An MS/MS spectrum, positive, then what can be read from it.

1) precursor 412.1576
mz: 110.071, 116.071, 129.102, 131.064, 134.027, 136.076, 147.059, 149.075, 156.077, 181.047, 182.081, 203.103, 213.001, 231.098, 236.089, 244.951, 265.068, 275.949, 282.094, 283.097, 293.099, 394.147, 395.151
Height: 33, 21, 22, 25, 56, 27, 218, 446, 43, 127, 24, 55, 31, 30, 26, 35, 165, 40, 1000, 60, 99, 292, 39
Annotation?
Precursor loses H2O to 394.147. Ranked ion formulas (unconfirmed): C15H30N3O6S2+ (87% of fragment height). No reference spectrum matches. tR 38 s.

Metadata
Organism: Flavobacterium sp. CF108
Instrument: Q Exactive
Preparation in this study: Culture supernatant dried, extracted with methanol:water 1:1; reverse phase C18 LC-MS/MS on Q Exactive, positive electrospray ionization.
Sample: material: culture supernatant; medium: R2A; extract: methanol-water (1:1); strain: Flavobacterium sp. CF108; method: C18 reverse phase, positive mode, Q Exactive
Study: Populus trees 153 microbial isolates
